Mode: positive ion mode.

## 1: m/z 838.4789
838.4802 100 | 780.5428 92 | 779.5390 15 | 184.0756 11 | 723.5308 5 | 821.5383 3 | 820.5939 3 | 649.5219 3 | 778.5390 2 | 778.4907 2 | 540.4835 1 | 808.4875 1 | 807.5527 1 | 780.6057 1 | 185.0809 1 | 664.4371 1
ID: Tentative composition C48H69KN3O7+. Another ion of the same compound would help confirm this. RT 321 s.

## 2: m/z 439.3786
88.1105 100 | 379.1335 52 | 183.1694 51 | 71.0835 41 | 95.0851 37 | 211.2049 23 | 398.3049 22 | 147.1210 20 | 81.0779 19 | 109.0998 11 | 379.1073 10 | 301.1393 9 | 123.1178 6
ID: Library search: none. No formula scored well. By mass alone: 123.1178 C9H15+, 95.0851 C7H11+. RT 523 s.

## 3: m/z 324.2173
324.2162 100 C18H30NO4+ (precursor) | 149.0237 62 C8H5O3+ | 279.1595 57 C16H23O4+ loss of C2H7N | 205.0850 24 | 263.9828 3 | 88.1121 2 | 307.1109 2 | 282.1607 2 | 278.2695 2 | 289.1810 2 | 307.2599 2 | 307.1681 2 | 204.9876 2 | 86.0944 1 | 264.0144 1 | 113.0636 1 | 121.0301 1 | 289.1681 1 | 247.2483 1 | 242.2471 1 | 238.9392 1 | 101.0604 1
ID: Tentative composition C18H30NO4+. This spectrum alone may not be enough to confirm it. RT 736 s.
Chance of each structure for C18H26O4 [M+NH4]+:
- 0.21 Dipentyl phthalate, CCCCCOC(=O)c1ccccc1C(=O)OCCCCC
- 0.79 not listed

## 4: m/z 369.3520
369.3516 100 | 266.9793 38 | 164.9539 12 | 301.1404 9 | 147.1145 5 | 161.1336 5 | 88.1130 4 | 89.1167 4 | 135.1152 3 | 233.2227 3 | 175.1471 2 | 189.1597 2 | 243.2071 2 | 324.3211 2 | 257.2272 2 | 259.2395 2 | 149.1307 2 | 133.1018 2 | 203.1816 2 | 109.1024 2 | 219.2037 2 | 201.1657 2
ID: Tentative composition C27H45+. This spectrum alone may not be enough to confirm it. RT 529 s.

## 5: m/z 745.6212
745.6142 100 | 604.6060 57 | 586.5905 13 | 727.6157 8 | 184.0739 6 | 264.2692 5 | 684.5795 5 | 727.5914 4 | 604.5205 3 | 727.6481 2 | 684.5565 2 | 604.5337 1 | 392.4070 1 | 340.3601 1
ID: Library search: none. Ranked ion formulas (unconfirmed): C42H86N2O6P+, score 0.27. Losses from the precursor: C2H8NO4P to 604.6060. RT 471 s.

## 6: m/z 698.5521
680.5472 100 C40H74NO7+ loss of H2O | 518.4943 48 C34H64NO2+ | 262.2534 37 C18H32N+ | 639.4489 20 | 500.4782 13 | 653.4377 12 | 515.4537 9 | 250.2532 7 C17H32N+ | 638.1931 7 | 280.2612 6 | 536.5057 6 C34H66NO3+ | 638.3145 5 | 681.4698 5 | 557.4662 4 | 514.4517 3 | 638.4518 3 | 681.4173 3 | 639.4948 3 | 515.4733 3 | 616.4875 2 | 264.2678 2 | 502.5030 2
ID: Tentatively the lipid HexCer 34:2;O2 (C40H75NO8, [M+H]+). RT 342 s.

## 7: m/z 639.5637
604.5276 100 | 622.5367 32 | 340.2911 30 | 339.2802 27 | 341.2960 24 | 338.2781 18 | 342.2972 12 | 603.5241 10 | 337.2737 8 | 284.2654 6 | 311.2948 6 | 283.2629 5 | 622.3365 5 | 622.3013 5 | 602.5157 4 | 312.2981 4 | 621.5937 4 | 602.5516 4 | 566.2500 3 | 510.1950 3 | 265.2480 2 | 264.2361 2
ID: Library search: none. No formula scored well. Losses from the precursor: NH3 to 622.5367, H2O + NH3 to 604.5276. RT 462 s.

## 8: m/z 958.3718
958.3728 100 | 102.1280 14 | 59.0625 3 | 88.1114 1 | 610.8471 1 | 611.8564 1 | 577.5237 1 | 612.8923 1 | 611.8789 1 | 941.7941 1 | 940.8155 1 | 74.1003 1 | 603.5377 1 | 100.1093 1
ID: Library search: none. No formula scored well. By mass alone: 102.1280 C6H16N+, 88.1114 C5H14N+. RT 628 s.

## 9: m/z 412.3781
412.3793 100 C25H50NO3+ (precursor) | 156.1377 19 C9H18NO+ | 395.3746 10 | 395.3921 8 | 297.2780 5 C19H37O2+ | 174.1397 4 C13H18+• | 116.1086 4 | 100.1118 3 C6H14N+ | 377.3138 3 | 59.0605 2 | 114.0916 1 C6H12NO+ | 377.3405 1 C25H45O2+ loss of H2O + NH3 | 88.1096 1
ID: Tentative composition C25H50NO3+. RT 334 s.

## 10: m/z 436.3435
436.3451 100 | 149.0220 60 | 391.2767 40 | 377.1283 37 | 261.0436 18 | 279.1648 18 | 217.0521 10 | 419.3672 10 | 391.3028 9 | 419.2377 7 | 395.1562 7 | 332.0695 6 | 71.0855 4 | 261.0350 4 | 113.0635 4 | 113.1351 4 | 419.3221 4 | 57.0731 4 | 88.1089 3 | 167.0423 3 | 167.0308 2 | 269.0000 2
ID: The ion is C26H46NO4+. A better scan would help confirm this. RT 673 s.

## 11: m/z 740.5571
740.5552 100 C42H79NO7P+ (precursor) | 363.2862 21 | 599.5185 15 C36H72O4P+ | 378.2778 10 | 681.4563 4 | 337.2724 4 C21H37O3+ | 599.5555 2 | 723.5260 2 | 493.4083 1 | 119.0866 1 | 95.0826 1 | 93.0716 1 | 486.3188 1 | 184.0729 1
ID: The ion is C42H79NO7P+. Class: Glycerophospholipids. RT 433 s.

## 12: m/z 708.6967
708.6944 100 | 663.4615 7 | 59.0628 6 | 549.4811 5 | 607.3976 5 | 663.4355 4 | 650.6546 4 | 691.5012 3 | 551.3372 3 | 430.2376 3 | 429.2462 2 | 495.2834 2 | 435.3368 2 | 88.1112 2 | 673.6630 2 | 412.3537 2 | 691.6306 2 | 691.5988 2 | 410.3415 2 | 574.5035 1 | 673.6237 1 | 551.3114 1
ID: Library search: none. No formula scored well. Losses from the precursor: H2O + NH3 to 673.6630. By mass alone: 88.1112 C5H14N+. RT 522 s.

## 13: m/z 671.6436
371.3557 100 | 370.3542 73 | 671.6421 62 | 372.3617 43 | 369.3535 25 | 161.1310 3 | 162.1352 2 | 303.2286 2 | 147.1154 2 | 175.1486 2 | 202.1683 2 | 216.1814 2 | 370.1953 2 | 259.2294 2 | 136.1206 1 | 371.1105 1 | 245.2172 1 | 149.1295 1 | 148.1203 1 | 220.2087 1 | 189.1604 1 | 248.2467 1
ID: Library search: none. Ranked ion formulas (unconfirmed): C44H83N2O2+, score 0.37. RT 658 s.

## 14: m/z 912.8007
912.8002 100 C58H106NO6+ (precursor) | 591.5308 12 | 894.8608 10 | 632.6353 6 C42H82NO2+ | 895.7715 5 C58H103O6+ loss of NH3 | 565.5184 5 C36H69O4+ | 593.5494 4 C38H73O4+ | 625.5179 4 C41H69O4+ | 830.7294 3 | 613.5131 3 | 630.6169 3 C42H80NO2+ | 611.5045 3 C40H67O4+ | 639.5316 2 C42H71O4+ | 264.2683 2 C18H34N+ | 579.5339 2 C37H71O4+ | 614.6169 1 | 627.5245 1 | 599.4990 1 | 287.2387 1 C20H31O+ | 551.5021 1 C35H67O4+ | 269.2293 1 | 313.2655 1
ID: The ion is C58H106NO6+. Class: Glycerolipids. RT 633 s.

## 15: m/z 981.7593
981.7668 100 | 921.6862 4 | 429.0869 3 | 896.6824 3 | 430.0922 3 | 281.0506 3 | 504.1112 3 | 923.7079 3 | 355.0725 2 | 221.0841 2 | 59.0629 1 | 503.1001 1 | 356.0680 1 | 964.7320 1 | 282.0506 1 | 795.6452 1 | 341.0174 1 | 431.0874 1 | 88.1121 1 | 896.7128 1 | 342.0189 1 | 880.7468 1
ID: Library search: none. No formula scored well. Losses from the precursor: NH3 to 964.7320. By mass alone: 88.1121 C5H14N+. RT 578 s.

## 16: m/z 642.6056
607.5649 100 C39H75O4+ loss of H2O + NH3 | 642.6008 17 C39H80NO5+ (precursor) | 341.3051 17 C21H41O3+ | 625.5786 3
ID: Tentative composition C39H80NO5+. RT 536 s.

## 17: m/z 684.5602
339.2914 100 | 649.5176 55 C43H69O4+ loss of H2O + NH3 | 667.4689 43 | 667.5333 29 C43H71O5+ loss of NH3 | 385.2753 15 C25H37O3+ | 311.2400 13 | 293.2232 8 | 611.4009 8 | 610.3975 5 | 555.3377 5 | 607.3770 3 | 495.2651 3 | 611.3819 3 | 159.1167 3 | 666.4521 3 | 499.2721 3 | 551.3315 3 | 203.1754 3 | 554.3680 3 | 175.1511 2 | 265.2499 2 | 283.2428 2
ID: Tentative composition C43H74NO5+. A better scan would help confirm this. RT 456 s.

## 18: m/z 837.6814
837.6804 100 C47H95N2NaO6P+ (precursor) | 778.6073 20 C44H86NNaO6P+ loss of C3H9N | 654.6152 10 | 834.9982 1
ID: Likely the lipid SM 42:1;O2 (C47H95N2O6P, [M+Na]+). RT 507 s.

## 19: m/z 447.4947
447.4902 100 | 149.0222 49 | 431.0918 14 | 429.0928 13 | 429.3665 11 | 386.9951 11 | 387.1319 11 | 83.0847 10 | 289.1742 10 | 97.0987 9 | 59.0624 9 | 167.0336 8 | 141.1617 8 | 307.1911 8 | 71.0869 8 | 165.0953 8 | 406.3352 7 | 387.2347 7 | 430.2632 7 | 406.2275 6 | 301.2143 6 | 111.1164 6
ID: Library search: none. No formula scored well. By mass alone: 111.1164 C8H15+, 83.0847 C6H11+. RT 704 s.

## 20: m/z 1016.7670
1016.7701 100 C67H102NO6+ (precursor) | 671.4943 5 C44H65NO4+• | 671.5173 5 C49H67O+ | 948.7072 4 C62H94NO6+ loss of C5H8 | 695.4996 4 C47H67O4+ | 873.6678 3 C59H87NO4+• | 772.6368 3 C55H82NO+ | 873.7070 3 C61H93O3+ | 999.7357 2 | 948.7604 2 | 898.7008 2 | 697.5356 2 | 385.2721 1 C25H37O3+ | 671.4686 1 C44H63O5+ | 847.6909 1 C59H91O3+ | 293.2173 1 | 746.6223 1 C53H80NO+ | 673.5421 1 C42H73O6+ | 914.5980 1 | 695.5279 1 | 948.6743 1 | 948.7311 1
ID: Tentative composition C67H102NO6+. RT 588 s.

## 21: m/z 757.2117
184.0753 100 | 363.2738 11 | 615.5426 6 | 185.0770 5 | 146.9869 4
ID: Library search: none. Ranked ion formulas (unconfirmed): C32H41N2O17S+, score 0.11. RT 438 s.

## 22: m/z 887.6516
887.6516 100 C55H92KO6+ (precursor) | 576.5042 57 C39H69K+• | 575.5008 28 C37H67O4+ | 88.1131 26 | 602.5200 24 C41H71K+• | 870.7184 17 | 600.5076 14 C39H68O4+• | 601.5181 9 C39H69O4+ | 599.5064 6 C39H67O4+ | 574.4886 4 | 573.4836 4 | 588.4738 3 | 628.5315 3 | 89.1156 3 | 604.5398 2 | 821.6506 2 | 852.7195 2 | 616.4985 2 | 613.4683 2 | 884.8986 1 | 587.4722 1 | 627.5327 1
ID: Tentative composition C55H92KO6+. RT 582 s.

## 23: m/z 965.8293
965.8212 100 C61H109N2O6+ (precursor) | 880.7405 24 C56H98NO6+ loss of C5H11N | 905.7761 5 C58H101N2O5+ loss of C3H8O | 59.0626 4 | 907.7531 4 C57H99N2O6+ loss of C4H10 | 948.7980 3 C61H106NO6+ loss of NH3 | 905.7451 2 | 619.5394 1 C38H71N2O4+ | 921.7169 1 | 880.6932 1 | 880.8166 1 C58H106NO4+ loss of C3H3NO2 | 907.7252 1 | 948.7603 1 | 905.6865 1 | 643.5206 1 | 636.6503 1 | 601.5082 1
ID: Tentative composition C61H109N2O6+. Another ion of the same compound would help confirm this. RT 626 s.

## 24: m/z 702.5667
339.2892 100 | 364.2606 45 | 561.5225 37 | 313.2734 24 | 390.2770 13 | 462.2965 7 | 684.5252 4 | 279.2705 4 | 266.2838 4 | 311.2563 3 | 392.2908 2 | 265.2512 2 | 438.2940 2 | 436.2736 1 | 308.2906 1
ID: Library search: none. Ranked ion formulas (unconfirmed): C43H76NO6+, score 0.52. Under C43H76NO6+: fragment formulas: 561.5225 C37H69O3+, 339.2892 C21H39O3+, 313.2734 C19H37O3+. RT 433 s.

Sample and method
Sample origin: Homo sapiens
Treatment: subcutaneous leptin
Time: 1 month
Method: positive mode QTOF
Material: serum
Clinical group: fatty liver disease (NAFLD)
Study: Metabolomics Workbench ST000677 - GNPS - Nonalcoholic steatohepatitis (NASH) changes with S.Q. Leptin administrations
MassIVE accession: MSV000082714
